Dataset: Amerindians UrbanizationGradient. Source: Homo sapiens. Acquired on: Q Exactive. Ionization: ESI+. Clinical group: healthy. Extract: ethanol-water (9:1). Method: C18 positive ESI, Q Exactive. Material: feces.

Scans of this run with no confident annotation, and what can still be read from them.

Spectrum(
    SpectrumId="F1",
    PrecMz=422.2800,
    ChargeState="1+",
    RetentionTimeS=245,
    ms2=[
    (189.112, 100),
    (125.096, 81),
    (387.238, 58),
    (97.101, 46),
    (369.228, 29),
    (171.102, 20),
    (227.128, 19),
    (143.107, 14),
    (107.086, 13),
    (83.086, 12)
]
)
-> Small ions: 107.086 C8H11+, 97.101 C7H13+, 83.086 C6H11+. No formula scored well. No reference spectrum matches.

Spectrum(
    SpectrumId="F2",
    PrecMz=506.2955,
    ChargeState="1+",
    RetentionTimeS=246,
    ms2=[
    (227.128, 100, "C12H19O4+"),
    (283.154, 27, "C15H23O5+"),
    (471.259, 22, "C24H39O9+ loss of H2O + NH3"),
    (191.107, 21, "C12H15O2+"),
    (181.122, 21, "C11H17O2+"),
    (453.248, 20, "C24H37O8+ loss of 2 H2O + NH3"),
    (125.096, 20),
    (245.138, 20, "C12H21O5+"),
    (163.112, 16, "C11H15O+"),
    (189.112, 16, "C9H17O4+")
]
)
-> Likely formula C24H40O10 ([M+NH4]+, ion C24H44NO10+).

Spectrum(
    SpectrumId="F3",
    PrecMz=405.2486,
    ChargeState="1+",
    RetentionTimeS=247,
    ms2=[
    (189.112, 100, "C9H17O4+"),
    (125.096, 80),
    (97.101, 51, "C7H13+"),
    (387.238, 36, "C20H35O7+ loss of H2O"),
    (369.227, 24, "C20H33O6+ loss of 2 H2O"),
    (171.102, 20, "C9H15O3+"),
    (227.128, 19, "C12H19O4+"),
    (107.086, 15, "C8H11+"),
    (83.086, 15, "C6H11+"),
    (143.107, 12, "C8H15O2+")
]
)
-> Ion formula probably C20H37O8+.

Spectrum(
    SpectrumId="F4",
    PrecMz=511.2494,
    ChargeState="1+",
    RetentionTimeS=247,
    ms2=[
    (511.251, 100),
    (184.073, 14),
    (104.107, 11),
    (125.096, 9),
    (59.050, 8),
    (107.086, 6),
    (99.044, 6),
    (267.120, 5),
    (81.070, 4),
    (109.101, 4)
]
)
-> Small ions: 109.101 C8H13+, 107.086 C8H11+, 104.107 C5H14NO+, 99.044 C5H7O2+, 81.070 C6H9+, 59.050 C3H7O+. No formula scored well. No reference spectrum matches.

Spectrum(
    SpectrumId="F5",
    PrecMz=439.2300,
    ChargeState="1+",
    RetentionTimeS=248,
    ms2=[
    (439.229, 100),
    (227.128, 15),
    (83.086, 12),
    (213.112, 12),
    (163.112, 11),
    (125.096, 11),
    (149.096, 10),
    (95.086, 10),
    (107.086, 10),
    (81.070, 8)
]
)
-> Small ions: 163.112 C11H15O+, 149.096 C10H13O+, 107.086 C8H11+, 95.086 C7H11+, 83.086 C6H11+, 81.070 C6H9+. No formula scored well. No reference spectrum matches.

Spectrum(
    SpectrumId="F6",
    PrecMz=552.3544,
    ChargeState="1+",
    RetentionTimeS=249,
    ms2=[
    (552.354, 100, "precursor"),
    (290.211, 53, "C18H28NO2+"),
    (390.301, 40, "C24H40NO3+"),
    (125.096, 21),
    (162.076, 19, "C6H12NO4+"),
    (97.101, 17, "C7H13+"),
    (308.221, 17, "C18H30NO3+"),
    (372.290, 17, "C24H38NO2+"),
    (534.344, 13, "C30H48NO7+ loss of H2O"),
    (189.112, 12, "C9H17O4+")
]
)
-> Ion formula probably C30H50NO8+. A better scan would help confirm this.

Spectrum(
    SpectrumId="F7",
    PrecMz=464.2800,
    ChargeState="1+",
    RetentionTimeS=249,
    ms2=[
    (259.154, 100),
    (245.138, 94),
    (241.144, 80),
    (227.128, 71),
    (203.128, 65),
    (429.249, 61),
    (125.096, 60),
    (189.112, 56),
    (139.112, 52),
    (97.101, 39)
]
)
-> Small ions: 139.112 C9H15O+, 97.101 C7H13+. No formula scored well. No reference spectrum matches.

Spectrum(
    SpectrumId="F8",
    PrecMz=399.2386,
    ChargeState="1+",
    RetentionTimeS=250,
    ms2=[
    (109.101, 100, "C8H13+"),
    (191.107, 69, "C12H15O2+"),
    (125.096, 66),
    (83.086, 66, "C6H11+"),
    (399.238, 64, "precursor"),
    (97.101, 51, "C7H13+"),
    (189.112, 46, "C9H17O4+"),
    (81.070, 42, "C6H9+"),
    (67.055, 42, "C5H7+"),
    (123.117, 42, "C9H15+")
]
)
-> Ion formula probably C21H35O7+. A better scan would help confirm this.

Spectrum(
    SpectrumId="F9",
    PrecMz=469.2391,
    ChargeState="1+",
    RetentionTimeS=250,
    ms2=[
    (469.241, 100, "precursor"),
    (125.096, 16),
    (211.094, 12, "C9H16NaO4+"),
    (97.101, 12, "C7H13+"),
    (225.110, 12, "C10H18NaO4+"),
    (281.136, 12, "C13H22NaO5+"),
    (107.086, 11, "C8H11+"),
    (189.112, 10, "C9H17O4+"),
    (133.101, 8),
    (227.127, 8, "C12H19O4+")
]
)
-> Ion formula probably C22H38NaO9+.

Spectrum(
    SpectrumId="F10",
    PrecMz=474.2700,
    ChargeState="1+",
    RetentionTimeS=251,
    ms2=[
    (227.128, 100, "C12H19O4+"),
    (213.112, 86, "C11H17O4+"),
    (439.233, 46, "C23H35O8+ loss of H2O + NH3"),
    (231.123, 25, "C11H19O5+"),
    (149.096, 25, "C10H13O+"),
    (245.138, 23, "C12H21O5+"),
    (163.112, 21, "C11H15O+"),
    (125.096, 21),
    (189.112, 17, "C9H17O4+"),
    (121.101, 14)
]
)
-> Likely formula C23H36O9 ([M+NH4]+, ion C23H40NO9+). A better scan would help confirm this.

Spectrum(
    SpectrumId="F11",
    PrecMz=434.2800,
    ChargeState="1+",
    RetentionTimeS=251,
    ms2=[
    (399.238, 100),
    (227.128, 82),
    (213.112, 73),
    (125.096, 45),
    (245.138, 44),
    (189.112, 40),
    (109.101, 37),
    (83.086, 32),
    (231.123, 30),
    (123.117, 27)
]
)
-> Small ions: 123.117 C9H15+, 109.101 C8H13+, 83.086 C6H11+. No formula scored well. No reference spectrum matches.

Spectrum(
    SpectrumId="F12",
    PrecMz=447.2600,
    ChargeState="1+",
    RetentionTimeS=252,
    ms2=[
    (133.065, 100, "C9H9O+"),
    (241.143, 43, "C13H21O4+"),
    (125.096, 42),
    (245.138, 42, "C12H21O5+"),
    (227.128, 40, "C12H19O4+"),
    (139.112, 37, "C9H15O+"),
    (189.112, 37, "C9H17O4+"),
    (259.154, 35, "C13H23O5+"),
    (203.128, 35, "C10H19O4+"),
    (97.101, 34, "C7H13+")
]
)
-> Ion formula probably C22H39O9+.

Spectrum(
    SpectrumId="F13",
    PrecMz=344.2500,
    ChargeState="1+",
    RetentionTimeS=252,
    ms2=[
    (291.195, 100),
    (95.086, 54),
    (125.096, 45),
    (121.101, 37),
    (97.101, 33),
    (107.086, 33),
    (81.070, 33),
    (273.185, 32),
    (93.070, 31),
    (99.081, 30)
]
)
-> Small ions: 107.086 C8H11+, 99.081 C6H11O+, 97.101 C7H13+, 95.086 C7H11+, 93.070 C7H9+, 81.070 C6H9+. No formula scored well. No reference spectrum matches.

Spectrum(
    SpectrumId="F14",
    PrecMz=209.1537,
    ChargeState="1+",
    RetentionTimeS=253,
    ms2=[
    (84.960, 100),
    (151.112, 61, "C10H15O+ loss of C3H6O"),
    (99.080, 57, "C6H11O+"),
    (95.049, 52, "C6H7O+"),
    (71.086, 48, "C5H11+"),
    (143.997, 40),
    (133.101, 38),
    (123.081, 38),
    (93.070, 36, "C7H9+"),
    (99.044, 34, "C5H7O2+")
]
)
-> Likely formula C13H20O2 ([M+H]+, ion C13H21O2+).
Candidates for C13H20O2 [M+H]+, with the chance of each: CC(=O)C=CC12OC1(C)CCCC2(C)C 10%; CC(=O)C=CC1C(C)=CC(O)CC1(C)C 6%; not listed 84%

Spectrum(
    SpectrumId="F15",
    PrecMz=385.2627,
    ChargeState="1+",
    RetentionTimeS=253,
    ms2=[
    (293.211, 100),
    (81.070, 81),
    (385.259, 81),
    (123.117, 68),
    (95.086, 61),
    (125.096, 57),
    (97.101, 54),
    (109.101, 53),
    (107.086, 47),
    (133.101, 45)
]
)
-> Small ions: 123.117 C9H15+, 109.101 C8H13+, 107.086 C8H11+, 97.101 C7H13+, 95.086 C7H11+, 81.070 C6H9+. Tentative formulas, best first: C19H37N4O2S+ (score 0.08, explains 96%). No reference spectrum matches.

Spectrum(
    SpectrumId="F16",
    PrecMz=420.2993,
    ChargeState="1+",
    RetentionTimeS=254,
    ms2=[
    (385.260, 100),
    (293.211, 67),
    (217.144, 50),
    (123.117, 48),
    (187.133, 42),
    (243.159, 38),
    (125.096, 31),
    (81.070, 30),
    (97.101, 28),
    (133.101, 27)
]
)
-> Small ions: 123.117 C9H15+, 97.101 C7H13+, 81.070 C6H9+. No formula scored well. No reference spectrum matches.

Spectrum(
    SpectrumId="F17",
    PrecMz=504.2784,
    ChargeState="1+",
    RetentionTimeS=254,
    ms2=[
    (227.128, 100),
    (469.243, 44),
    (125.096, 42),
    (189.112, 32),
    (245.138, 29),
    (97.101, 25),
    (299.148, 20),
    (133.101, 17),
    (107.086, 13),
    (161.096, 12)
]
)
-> Precursor loses H2O + NH3 to 469.243. Small ions: 107.086 C8H11+, 97.101 C7H13+. Tentative formulas, best first: C28H42NO5S+ (score 0.46, explains 95%); C24H42NO10+ (score 0.12, explains 100%). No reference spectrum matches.

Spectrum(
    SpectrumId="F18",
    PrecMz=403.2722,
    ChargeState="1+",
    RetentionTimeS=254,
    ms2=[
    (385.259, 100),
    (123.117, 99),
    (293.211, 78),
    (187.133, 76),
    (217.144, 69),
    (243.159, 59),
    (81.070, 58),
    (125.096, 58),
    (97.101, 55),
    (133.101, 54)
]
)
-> Small ions: 123.117 C9H15+, 97.101 C7H13+, 81.070 C6H9+. Tentative formulas, best first: C22H35N4O3+ (score 0.29, explains 94%). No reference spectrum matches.

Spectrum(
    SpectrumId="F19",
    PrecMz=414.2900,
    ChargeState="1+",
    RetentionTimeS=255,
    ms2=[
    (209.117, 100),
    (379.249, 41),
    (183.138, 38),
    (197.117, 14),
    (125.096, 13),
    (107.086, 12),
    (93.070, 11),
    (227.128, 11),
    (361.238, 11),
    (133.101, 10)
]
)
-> Small ions: 107.086 C8H11+, 93.070 C7H9+. No formula scored well. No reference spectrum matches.

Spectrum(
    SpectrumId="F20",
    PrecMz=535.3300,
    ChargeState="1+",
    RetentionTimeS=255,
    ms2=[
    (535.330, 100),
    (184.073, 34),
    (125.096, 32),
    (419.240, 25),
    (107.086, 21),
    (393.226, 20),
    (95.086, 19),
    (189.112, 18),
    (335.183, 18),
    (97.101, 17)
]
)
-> Small ions: 107.086 C8H11+, 97.101 C7H13+, 95.086 C7H11+. No formula scored well. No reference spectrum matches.

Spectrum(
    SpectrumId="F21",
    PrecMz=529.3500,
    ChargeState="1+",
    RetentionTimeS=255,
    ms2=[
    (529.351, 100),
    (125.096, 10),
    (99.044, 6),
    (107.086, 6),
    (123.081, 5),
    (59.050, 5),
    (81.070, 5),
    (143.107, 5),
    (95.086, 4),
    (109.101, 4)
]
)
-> Small ions: 109.101 C8H13+, 107.086 C8H11+, 99.044 C5H7O2+, 95.086 C7H11+, 81.070 C6H9+, 59.050 C3H7O+. Tentative formulas, best first: C32H49O6+ (score 0.24, explains 100%). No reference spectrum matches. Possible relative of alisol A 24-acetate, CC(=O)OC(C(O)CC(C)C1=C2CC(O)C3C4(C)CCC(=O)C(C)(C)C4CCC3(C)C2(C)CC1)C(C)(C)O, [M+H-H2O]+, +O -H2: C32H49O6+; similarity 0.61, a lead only.

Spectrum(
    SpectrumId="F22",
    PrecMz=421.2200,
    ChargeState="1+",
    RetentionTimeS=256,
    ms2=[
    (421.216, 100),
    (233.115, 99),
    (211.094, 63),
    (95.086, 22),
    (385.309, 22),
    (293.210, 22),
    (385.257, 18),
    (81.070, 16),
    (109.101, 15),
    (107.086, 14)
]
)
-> Small ions: 109.101 C8H13+, 107.086 C8H11+, 95.086 C7H11+, 81.070 C6H9+. Tentative formulas, best first: C21H34NaO7+ (score 0.18, explains 78%). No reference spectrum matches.

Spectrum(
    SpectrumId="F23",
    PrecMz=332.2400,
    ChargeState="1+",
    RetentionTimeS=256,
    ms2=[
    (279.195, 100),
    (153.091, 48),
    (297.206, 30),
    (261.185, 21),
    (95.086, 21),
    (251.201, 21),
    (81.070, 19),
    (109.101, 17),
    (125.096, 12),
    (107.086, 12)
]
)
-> Small ions: 109.101 C8H13+, 107.086 C8H11+, 95.086 C7H11+, 81.070 C6H9+. No formula scored well. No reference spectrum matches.

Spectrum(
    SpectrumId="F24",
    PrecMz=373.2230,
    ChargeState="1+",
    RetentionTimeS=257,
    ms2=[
    (173.118, 100, "C9H17O3+"),
    (71.086, 99, "C5H11+"),
    (109.101, 96, "C8H13+"),
    (99.081, 82, "C6H11O+"),
    (189.112, 76, "C9H17O4+"),
    (125.096, 70),
    (97.101, 50, "C7H13+"),
    (67.055, 46, "C5H7+"),
    (155.107, 45, "C9H15O2+"),
    (95.086, 42, "C7H11+")
]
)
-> Likely formula C19H32O7 ([M+H]+, ion C19H33O7+). A better scan would help confirm this.

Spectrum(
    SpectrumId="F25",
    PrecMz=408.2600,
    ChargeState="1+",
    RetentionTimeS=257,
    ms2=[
    (173.117, 100, "C9H17O3+"),
    (373.222, 33, "C19H33O7+ loss of H2O + NH3"),
    (109.101, 33, "C8H13+"),
    (99.081, 26, "C6H11O+"),
    (71.086, 23, "C5H11+"),
    (275.149, 19, "C13H23O6+"),
    (155.107, 19, "C9H15O2+"),
    (95.086, 12, "C7H11+"),
    (67.055, 11, "C5H7+"),
    (125.096, 10)
]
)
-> Ion formula probably C19H38NO8+.

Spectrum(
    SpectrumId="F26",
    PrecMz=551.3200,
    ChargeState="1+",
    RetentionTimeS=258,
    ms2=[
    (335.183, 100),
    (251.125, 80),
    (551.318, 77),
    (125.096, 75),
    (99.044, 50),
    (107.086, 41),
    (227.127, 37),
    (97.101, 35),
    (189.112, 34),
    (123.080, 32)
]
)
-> Small ions: 107.086 C8H11+, 99.044 C5H7O2+, 97.101 C7H13+. Tentative formulas, best first: C28H48NaO9+ (score 0.16, explains 100%). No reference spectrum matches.

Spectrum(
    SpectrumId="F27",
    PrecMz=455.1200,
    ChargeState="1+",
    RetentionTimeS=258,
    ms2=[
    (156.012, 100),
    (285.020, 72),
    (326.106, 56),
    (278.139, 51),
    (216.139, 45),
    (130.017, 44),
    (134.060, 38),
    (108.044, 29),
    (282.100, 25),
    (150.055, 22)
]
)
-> Small ions: 108.044 C6H6NO+. No formula scored well. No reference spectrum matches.

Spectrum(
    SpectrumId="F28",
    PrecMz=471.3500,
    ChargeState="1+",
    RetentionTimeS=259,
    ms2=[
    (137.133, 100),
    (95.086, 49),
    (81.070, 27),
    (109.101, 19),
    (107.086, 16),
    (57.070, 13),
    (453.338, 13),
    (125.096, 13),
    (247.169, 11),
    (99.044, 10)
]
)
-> Tentative formulas, best first: C27H51O4S+ (score 0.50, explains 95%). Under C27H51O4S+: main product ions: 247.169 C16H23O2+, 137.133 C10H17+, 109.101 C8H13+, 107.086 C8H11+, 99.044 C5H7O2+, 95.086 C7H11+, 81.070 C6H9+, 57.070 C4H9+. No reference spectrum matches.

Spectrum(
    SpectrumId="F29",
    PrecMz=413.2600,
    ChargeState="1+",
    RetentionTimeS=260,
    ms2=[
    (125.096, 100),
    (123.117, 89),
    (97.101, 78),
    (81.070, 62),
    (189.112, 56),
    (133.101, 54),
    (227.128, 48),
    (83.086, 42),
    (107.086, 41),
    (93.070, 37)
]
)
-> Small ions: 123.117 C9H15+, 107.086 C8H11+, 97.101 C7H13+, 93.070 C7H9+, 83.086 C6H11+, 81.070 C6H9+. No formula scored well. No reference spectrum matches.

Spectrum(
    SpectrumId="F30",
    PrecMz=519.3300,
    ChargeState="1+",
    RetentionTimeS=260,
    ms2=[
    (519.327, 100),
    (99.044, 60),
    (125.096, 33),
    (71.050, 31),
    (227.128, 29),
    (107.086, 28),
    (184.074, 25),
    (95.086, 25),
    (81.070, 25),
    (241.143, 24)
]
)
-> Small ions: 107.086 C8H11+, 99.044 C5H7O2+, 95.086 C7H11+, 81.070 C6H9+, 71.050 C4H7O+. No formula scored well. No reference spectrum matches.
